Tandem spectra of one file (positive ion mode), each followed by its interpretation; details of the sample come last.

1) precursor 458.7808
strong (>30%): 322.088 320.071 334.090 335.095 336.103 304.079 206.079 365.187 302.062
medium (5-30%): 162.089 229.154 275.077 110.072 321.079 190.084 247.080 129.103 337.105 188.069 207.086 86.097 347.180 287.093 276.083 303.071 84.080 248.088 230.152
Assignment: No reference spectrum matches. No confident formula. Small ions: 86.097 C5H12N+, 84.080 C5H10N+. Elutes at 4.3 min.

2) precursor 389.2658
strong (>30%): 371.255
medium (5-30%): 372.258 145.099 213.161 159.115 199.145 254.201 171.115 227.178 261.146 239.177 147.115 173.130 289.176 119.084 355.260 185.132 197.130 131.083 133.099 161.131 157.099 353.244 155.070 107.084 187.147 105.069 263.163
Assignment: [M+H-2H2O]+ of C24H40O6; a weak lead is alpha-Phocaecholic acid, CC(CC(O)C(=O)O)C1CCC2C3C(O)CC4CC(O)CCC4(C)C3CC(O)C12C or something close to it. Class: Steroids and steroid derivatives. Elutes at 4.5 min.
Candidates for C24H40O6 [M+H-2H2O]+, with the chance of each: alpha-Phocaecholic acid, CC(CC(O)C(=O)O)C1CCC2C3C(O)CC4CC(O)CCC4(C)C3CC(O)C12C, p=20%; CC(CCC(=O)OO)C1CCC2C3C(O)CC4CC(O)CCC4(C)C3CC(O)C12C, p=13%; CC(CCC(=O)O)C1(O)CCC2C3C(O)CC4CC(O)CCC4(C)C3CC(O)C21C, p=5%; something else, p=62%
Assigned peaks: 105.069 C8H9+; 107.084 C8H11+; 119.084 C9H11+; 131.083 C10H11+; 133.099 C10H13+; 145.099 C11H13+; 147.115 C11H15+; 155.070 C8H11O3+; 157.099 C12H13+; 159.115 C12H15+; 161.131 C12H17+; 171.115 C13H15+; 173.130 C13H17+; 185.132 C14H17+; 187.147 C14H19+; 197.130 C15H17+ (C9H20O4 lost); 199.145 C15H19+ (C9H18O4 lost); 213.161 C16H21+ (C8H16O4 lost); 227.178 C17H23+ (C7H14O4 lost); 239.177 C18H23+ (C6H14O4 lost); 261.146 C16H21O3+ (C8H16O lost); 263.163 C16H23O3+ (C8H14O lost); 289.176 C18H25O3+ (C6H12O lost); 353.244 C24H33O2+ (2 H2O lost); 371.255 C24H35O3+ (H2O lost)

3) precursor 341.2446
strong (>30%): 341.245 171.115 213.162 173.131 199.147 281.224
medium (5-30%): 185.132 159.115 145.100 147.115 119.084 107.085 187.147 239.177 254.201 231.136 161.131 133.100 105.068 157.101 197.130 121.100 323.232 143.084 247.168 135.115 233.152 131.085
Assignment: C23H33O2+; most likely C23H36O4 as [M+H-2H2O]+. No structure assigned. Class: Steroids and steroid derivatives. Elutes at 4.8 min.
Candidates for C23H36O4 [M+H-2H2O]+, with the chance of each: CC(CC(=O)O)C1CCC2C3C=CC4CC(O)CCC4(C)C3CC(O)C12C, p=8%; CC(CC(=O)O)C1C=CC2C3C(O)CC4CC(O)CCC4(C)C3CCC12C (in silico), p=3%; something else, p=89%
Assigned peaks: 105.068 C8H9+; 107.085 C8H11+; 119.084 C9H11+; 121.100 C9H13+; 131.085 C10H11+; 133.100 C10H13+; 135.115 C10H15+; 143.084 C11H11+ (C12H22O2 lost); 145.100 C11H13+ (C12H20O2 lost); 147.115 C11H15+ (C12H18O2 lost); 157.101 C12H13+ (C11H20O2 lost); 159.115 C12H15+ (C11H18O2 lost); 161.131 C12H17+ (C11H16O2 lost); 171.115 C13H15+ (C10H18O2 lost); 173.131 C13H17+ (C10H16O2 lost); 185.132 C14H17+ (C9H16O2 lost); 187.147 C14H19+ (C9H14O2 lost); 197.130 C15H17+ (C8H16O2 lost); 199.147 C15H19+ (C8H14O2 lost); 213.162 C16H21+ (C7H12O2 lost); 231.136 C15H19O2+ (C8H14 lost); 233.152 C15H21O2+ (C8H12 lost); 239.177 C18H23+ (C5H10O2 lost); 247.168 C16H23O2+ (C7H10 lost); 281.224 C21H29+ (C2H4O2 lost); 323.232 C23H31O+ (H2O lost); 341.245 precursor

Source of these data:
Sample origin: Mus musculus
Acquired on: impact
Preparation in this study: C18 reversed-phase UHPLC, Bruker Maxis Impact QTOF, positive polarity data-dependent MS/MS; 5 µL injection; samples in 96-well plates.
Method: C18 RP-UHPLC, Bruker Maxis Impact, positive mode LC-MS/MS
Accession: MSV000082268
